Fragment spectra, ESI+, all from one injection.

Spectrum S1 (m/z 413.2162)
major	81.0705 [C6H9+], 89.0602 [C4H9O2+], 95.0860 [C7H11+], 97.1016 [C7H13+], 123.0806, 125.0962, 189.1119 [C9H17O4+], 227.1275 [C12H19O4+], 413.2165 [C21H33O8+ (precursor)]
moderate	79.0556, 83.0861 [C6H11+], 93.0704 [C7H9+], 99.0445 [C5H7O2+], 105.0702 [C8H9+], 107.0859 [C8H11+], 109.0652 [C7H9O+], 109.1027, 123.0442 [C7H7O2+], 133.0861, 135.0804, 141.0927, 153.0910 [C9H13O2+], 163.0390 [C9H7O3+], 183.1377 [C11H19O2+], 187.0965 [C9H15O4+], 209.1202, 285.1673, 351.2166 [C20H31O5+ (loss of CH2O3)]
Result: Best ion formula, uncertain: C21H33O8+. Another ion of the same compound would help confirm this. Confidence 0.60. RT = 3.8 min

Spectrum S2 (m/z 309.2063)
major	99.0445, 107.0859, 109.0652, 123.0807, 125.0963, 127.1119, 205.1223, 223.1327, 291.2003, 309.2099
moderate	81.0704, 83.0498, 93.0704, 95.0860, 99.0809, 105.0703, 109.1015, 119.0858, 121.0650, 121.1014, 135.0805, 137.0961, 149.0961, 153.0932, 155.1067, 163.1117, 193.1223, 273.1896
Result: Low-mass fragments fit 127.1119 C8H15O+, 121.1014 C9H13+, 121.0650 C8H9O+, 119.0858 C9H11+, 109.1015 C8H13+, 109.0652 C7H9O+, 107.0859 C8H11+, 105.0703 C8H9+, 99.0809 C6H11O+, 99.0445 C5H7O2+, 95.0860 C7H11+, 93.0704 C7H9+, 83.0498 C5H7O+, 81.0704 C6H9+. Formula: undetermined. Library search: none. RT = 3.7 min

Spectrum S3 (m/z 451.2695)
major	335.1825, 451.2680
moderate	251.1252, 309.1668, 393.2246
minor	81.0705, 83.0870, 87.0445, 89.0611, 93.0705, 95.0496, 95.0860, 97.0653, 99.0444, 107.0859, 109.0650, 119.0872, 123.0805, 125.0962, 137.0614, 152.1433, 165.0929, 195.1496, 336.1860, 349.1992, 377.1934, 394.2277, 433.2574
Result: Low-mass fragments fit 152.1433 C10H18N+, 109.0650 C7H9O+, 107.0859 C8H11+, 99.0444 C5H7O2+, 97.0653 C6H9O+, 95.0860 C7H11+, 95.0496 C6H7O+, 93.0705 C7H9+, 87.0445 C4H7O2+, 81.0705 C6H9+. Formula: undetermined. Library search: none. RT = 3.7 min

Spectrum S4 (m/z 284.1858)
major	123.1171 [C9H15+]
moderate	81.0705 [C6H9+], 83.0861 [C6H11+], 95.0861 [C7H11+], 101.0965 [C6H13O+], 119.1070 [C6H15O2+], 124.1204, 163.0753, 253.0860
minor	93.0704 [C7H9+], 97.0663, 99.0445 [C5H7O2+], 107.0858 [C8H11+], 109.0652 [C7H9O+], 111.0809 [C7H11O+], 121.1014 [C9H13+], 123.0811, 137.1325 [C10H17+], 162.1147, 224.2009, 225.0911, 265.1920
Result: C15H26NO4+; most likely C15H22O4 as [M+NH4]+. No structure assigned. Confidence 0.77. RT = 3.7 min

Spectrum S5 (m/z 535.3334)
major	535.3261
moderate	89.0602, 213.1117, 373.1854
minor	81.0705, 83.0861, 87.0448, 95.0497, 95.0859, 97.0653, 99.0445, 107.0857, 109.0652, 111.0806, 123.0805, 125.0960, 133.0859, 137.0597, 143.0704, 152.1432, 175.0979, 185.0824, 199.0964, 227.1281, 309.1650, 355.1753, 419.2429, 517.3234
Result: Losses from the precursor: H2O to 517.3234. Low-mass fragments fit 152.1432 C10H18N+, 111.0806 C7H11O+, 109.0652 C7H9O+, 107.0857 C8H11+, 99.0445 C5H7O2+, 97.0653 C6H9O+, 95.0859 C7H11+, 95.0497 C6H7O+, 89.0602 C4H9O2+, 87.0448 C4H7O2+, 83.0861 C6H11+, 81.0705 C6H9+. Often a marker: 89.0602 (polyethylene glycol unit); isomers are possible. Formula candidates: C24H47N4O9+ (score 0.12, explains 95%). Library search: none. RT = 3.9 min

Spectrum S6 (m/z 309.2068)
major	81.0704 [C6H9+], 83.0497 [C5H7O+], 85.0653 [C5H9O+], 93.0703 [C7H9+], 95.0506, 95.0859 [C7H11+], 99.0444 [C5H7O2+], 99.0809 [C6H11O+], 107.0858 [C8H11+], 109.0663, 109.1015 [C8H13+], 119.0872, 121.1014 [C9H13+], 123.0806, 125.0962, 127.0754 [C7H11O2+], 127.1118 [C8H15O+], 135.0804, 149.0961 [C10H13O+], 152.1433, 153.0910 [C9H13O2+], 163.1115 [C11H15O+], 205.1255, 273.1894, 291.2005, 309.2110
moderate	85.0289 [C4H5O2+], 133.1013
Result: Best ion formula, uncertain: C18H29O4+. This scan alone may not settle the call. Confidence 0.86. RT = 3.5 min

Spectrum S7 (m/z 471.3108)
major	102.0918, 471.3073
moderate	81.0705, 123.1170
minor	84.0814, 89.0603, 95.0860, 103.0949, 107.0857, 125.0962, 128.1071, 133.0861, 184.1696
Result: Low-mass fragments fit 123.1170 C9H15+, 102.0918 C5H12NO+, 89.0603 C4H9O2+, 81.0705 C6H9+. Formula: undetermined. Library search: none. RT = 3.8 min

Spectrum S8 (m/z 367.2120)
major	99.0445 [C5H7O2+], 109.0651 [C7H9O+], 117.0913 [C6H13O2+], 165.0910 [C10H13O2+], 367.2127 [C20H31O6+ (precursor)]
moderate	81.0705 [C6H9+], 93.0704 [C7H9+], 95.0496 [C6H7O+], 95.0859 [C7H11+], 97.0652 [C6H9O+], 99.0809 [C6H11O+], 101.0602 [C5H9O2+], 105.0704 [C8H9+], 107.0859 [C8H11+], 119.0857 [C9H11+], 123.0807, 125.0598 [C7H9O2+], 127.0754 [C7H11O2+], 129.0910 [C7H13O2+], 133.1012, 135.0805, 137.0962 [C9H13O+], 147.0805 [C10H11O+], 155.1065 [C9H15O2+], 175.1331 [C9H19O3+], 183.1017 [C10H15O3+], 341.0363, 349.2005 [C20H29O5+ (loss of H2O)]
Result: Best ion formula, uncertain: C20H31O6+. This scan alone may not settle the call. Confidence 0.73. RT = 3.3 min

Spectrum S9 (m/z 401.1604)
major	81.0705 [C6H9+], 83.0862 [C6H11+], 93.0714, 95.0860 [C7H11+], 97.0663, 99.0445 [C5H7O2+], 107.0871, 109.0653 [C7H9O+], 123.0443 [C7H7O2+], 123.0806, 125.0962, 165.0934, 167.0704 [C9H11O3+], 183.1016 [C10H15O3+], 315.0858 [C17H15O6+ (loss of C5H10O)], 330.1095 [C18H18O6+•], 331.2145, 349.2007, 383.1485 [C22H23O6+ (loss of H2O)]
moderate	89.0603 [C4H9O2+], 95.0497 [C6H7O+], 109.1016 [C8H13+], 111.0808 [C7H11O+], 121.1014 [C9H13+], 149.0962 [C10H13O+], 217.0867 [C13H13O3+], 329.1934, 355.0519
Result: Best ion formula, uncertain: C22H25O7+. Confidence 0.57. RT = 3.4 min

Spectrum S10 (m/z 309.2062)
major	81.0705 [C6H9+], 93.0704 [C7H9+], 95.0860 [C7H11+], 99.0445 [C5H7O2+], 107.0859 [C8H11+], 116.0709
moderate	95.0506, 99.0809 [C6H11O+], 105.0703 [C8H9+], 109.0651 [C7H9O+], 109.1014 [C8H13+], 119.0858 [C9H11+], 121.1029, 123.0806, 125.0963, 133.1012, 135.0805, 135.1171 [C10H15+], 137.0963 [C9H13O+], 147.1169 [C11H15+], 149.0961 [C10H13O+], 151.1119 [C10H15O+], 163.1116 [C11H15O+], 248.1642, 265.1799 [C16H25O3+ (loss of C2H4O)], 275.2050, 291.2003, 293.1803
Result: Ion formula C18H29O4+; adduct and structure open. Confidence 1.00. RT = 3.9 min

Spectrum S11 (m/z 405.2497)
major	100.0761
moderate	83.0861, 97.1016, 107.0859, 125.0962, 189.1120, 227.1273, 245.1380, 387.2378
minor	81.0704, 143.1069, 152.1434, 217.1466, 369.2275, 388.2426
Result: Best ion formula, uncertain: C20H37O8+. This scan alone may not settle the call. Much of the strong signal is not assigned to this ion. RT = 3.9 min

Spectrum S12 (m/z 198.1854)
major	81.0704 [C6H9+], 83.0861 [C6H11+], 93.0704 [C7H9+], 95.0496 [C6H7O+], 95.0860 [C7H11+], 97.0652 [C6H9O+], 97.1016 [C7H13+], 100.0761 [C5H10NO+ (loss of C7H14)], 107.0859 [C8H11+ (loss of C4H13NO)], 109.1015 [C8H13+ (loss of C4H11NO)], 111.0808 [C7H11O+ (loss of C5H13N)], 121.1013 [C9H13+ (loss of C3H11NO)], 125.0962, 128.9508, 135.1168 [C10H15+ (loss of C2H9NO)], 137.1341, 140.0468, 163.1479 [C12H19+ (loss of H2O + NH3)], 181.1584 [C12H21O+ (loss of NH3)], 198.1878 [C12H24NO+ (precursor)]
moderate	79.0549 [C6H7+], 85.0653 [C5H9O+], 123.0806, 135.0806, 146.9612, 153.0910, 155.0709, 181.0865
Result: C12H24NO+; most likely C12H23NO as [M+H]+. No structure assigned. Confidence 0.80. RT = 3.5 min

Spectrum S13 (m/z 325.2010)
major	81.0705 [C6H9+], 83.0506, 85.0655 [C5H9O+], 89.0603, 93.0704 [C7H9+], 95.0497 [C6H7O+], 95.0860 [C7H11+], 97.0652 [C6H9O+], 99.0445 [C5H7O2+], 101.0602 [C5H9O2+], 107.0859 [C8H11+], 109.0652 [C7H9O+], 109.1016 [C8H13+], 111.0808 [C7H11O+], 119.0857 [C9H11+], 121.1014 [C9H13+], 123.0807, 123.1186, 125.0963, 127.1119 [C8H15O+], 133.1013, 135.0806, 137.0962 [C9H13O+], 139.1119 [C9H15O+], 149.0963 [C10H13O+], 151.1137, 183.1406, 289.2054
Result: C18H29O5+; most likely C18H28O5 as [M+H]+. No structure assigned. Confidence 0.85. RT = 3.4 min.
Ranked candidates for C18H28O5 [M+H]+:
- 0.09 Hymeglusin, CC(=CC(=O)O)C=C(C)CC(C)CCCCC1OC(=O)C1CO
- 0.05 CC12CC3OCCCC3OC1CC1OC3CCCOC3CC1O2
- 0.86 other

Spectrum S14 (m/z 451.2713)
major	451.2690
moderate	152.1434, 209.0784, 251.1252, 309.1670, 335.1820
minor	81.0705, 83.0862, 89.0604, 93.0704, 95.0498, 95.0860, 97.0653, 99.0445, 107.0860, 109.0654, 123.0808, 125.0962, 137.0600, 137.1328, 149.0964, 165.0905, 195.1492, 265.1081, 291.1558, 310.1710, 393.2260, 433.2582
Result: Low-mass fragments fit 152.1434 C10H18N+, 149.0964 C10H13O+, 137.1328 C10H17+, 109.0654 C7H9O+, 107.0860 C8H11+, 99.0445 C5H7O2+, 97.0653 C6H9O+, 95.0860 C7H11+, 95.0498 C6H7O+, 93.0704 C7H9+, 89.0604 C4H9O2+, 83.0862 C6H11+, 81.0705 C6H9+. Often a marker: 89.0604 (polyethylene glycol unit); isomers are possible. Formula: undetermined. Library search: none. RT = 3.8 min

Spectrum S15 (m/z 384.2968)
major	117.0913 [C6H13O2+], 129.0911 [C7H13O2+], 175.1330 [C9H19O3+]
moderate	81.0705 [C6H9+], 83.0862 [C6H11+], 89.0602 [C4H9O2+], 93.0704 [C7H9+], 95.0860 [C7H11+], 97.0653 [C6H9O+], 99.0456, 99.0810 [C6H11O+], 107.0860 [C8H11+], 109.0652 [C7H9O+], 111.0821, 115.0757 [C6H11O2+], 123.0805, 125.0962, 127.0755 [C7H11O2+], 133.0862, 137.1326 [C10H17+], 153.0910 [C9H13O2+], 165.0910 [C10H13O2+], 211.1328 [C12H19O3+], 225.1603, 233.1747, 351.2227, 362.0135, 367.2701 [C18H39O7+ (loss of NH3)]
Result: C18H42NO7+; most likely C18H38O7 as [M+NH4]+. No structure assigned. This scan alone may not settle the call. Confidence 0.83. RT = 3.3 min.
Ranked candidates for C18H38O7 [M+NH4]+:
- 0.15 OCCCOCCCOCCCOCCCOCCCOCCCO
- 0.85 other

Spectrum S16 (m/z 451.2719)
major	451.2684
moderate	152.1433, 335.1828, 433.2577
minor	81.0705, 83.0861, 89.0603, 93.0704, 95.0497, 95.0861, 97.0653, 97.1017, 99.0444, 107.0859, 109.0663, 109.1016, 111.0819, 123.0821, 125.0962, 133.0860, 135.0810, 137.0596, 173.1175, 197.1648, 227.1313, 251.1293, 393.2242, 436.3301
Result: Low-mass fragments fit 152.1433 C10H18N+, 109.1016 C8H13+, 107.0859 C8H11+, 99.0444 C5H7O2+, 97.1017 C7H13+, 97.0653 C6H9O+, 95.0861 C7H11+, 95.0497 C6H7O+, 93.0704 C7H9+, 89.0603 C4H9O2+, 83.0861 C6H11+, 81.0705 C6H9+. Often a marker: 89.0603 (polyethylene glycol unit); isomers are possible. Formula: undetermined. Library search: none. RT = 3.6 min

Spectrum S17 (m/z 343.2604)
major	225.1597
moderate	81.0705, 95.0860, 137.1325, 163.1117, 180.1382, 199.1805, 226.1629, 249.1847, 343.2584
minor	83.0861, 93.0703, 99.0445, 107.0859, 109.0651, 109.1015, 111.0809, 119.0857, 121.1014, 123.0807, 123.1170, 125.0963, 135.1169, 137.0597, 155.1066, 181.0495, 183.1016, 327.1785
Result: Low-mass fragments fit 137.1325 C10H17+, 135.1169 C10H15+, 123.1170 C9H15+, 119.0857 C9H11+, 109.1015 C8H13+, 107.0859 C8H11+, 95.0860 C7H11+, 93.0703 C7H9+, 83.0861 C6H11+, 81.0705 C6H9+. Formula candidates: C18H35N2O4+ (score 0.15, explains 94%). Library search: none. RT = 3.5 min

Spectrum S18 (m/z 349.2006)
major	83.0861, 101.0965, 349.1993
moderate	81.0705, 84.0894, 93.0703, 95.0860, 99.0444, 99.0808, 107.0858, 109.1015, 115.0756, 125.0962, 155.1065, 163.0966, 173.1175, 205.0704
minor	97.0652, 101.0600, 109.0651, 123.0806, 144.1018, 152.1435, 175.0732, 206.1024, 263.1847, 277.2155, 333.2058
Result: Formula candidates: C20H29O5+ (score 0.74, explains 88%). If C20H29O5+: assigned ions: 277.2155 C18H29O2+, 173.1175 C9H17O3+, 163.0966 C7H15O4+, 155.1065 C9H15O2+, 115.0756 C6H11O2+, 109.1015 C8H13+, 109.0651 C7H9O+, 107.0858 C8H11+, 101.0965 C6H13O+, 101.0600 C5H9O2+, 99.0808 C6H11O+, 99.0444 C5H7O2+, 97.0652 C6H9O+, 95.0860 C7H11+, 93.0703 C7H9+, 83.0861 C6H11+, 81.0705 C6H9+. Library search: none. RT = 3.8 min

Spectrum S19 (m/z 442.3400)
major	81.0713, 83.0498 [C5H7O+], 87.0455, 89.0612, 93.0713, 95.0861 [C7H11+], 99.0445 [C5H7O2+], 107.0859 [C8H11+], 109.0652 [C7H9O+], 117.0913 [C6H13O2+], 125.0963, 143.1067 [C8H15O2+], 153.0910 [C9H13O2+], 175.1331 [C9H19O3+]
moderate	95.0507, 97.0652 [C6H9O+], 99.0809 [C6H11O+], 109.1015 [C8H13+], 111.0807 [C7H11O+], 119.0858 [C9H11+], 121.1030, 123.0808, 127.0756 [C7H11O2+], 133.0864, 135.0807, 149.0963 [C10H13O+], 165.0912 [C10H13O2+], 167.1092
Result: Best ion formula, uncertain: C21H48NO8+. Confidence 0.51. RT = 3.7 min.
Ranked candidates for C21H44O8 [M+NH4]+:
- 0.20 PPG (7), CC(O)COC(C)COC(C)COC(C)COC(C)COC(C)COC(C)CO
- 0.80 other

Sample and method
Source given for the study: environmental samples
MS platform: Q Exactive
Preparation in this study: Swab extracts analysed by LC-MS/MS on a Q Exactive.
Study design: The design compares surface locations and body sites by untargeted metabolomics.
Area: back
Material: car surface swab
Title: MS Human habitat Group 3
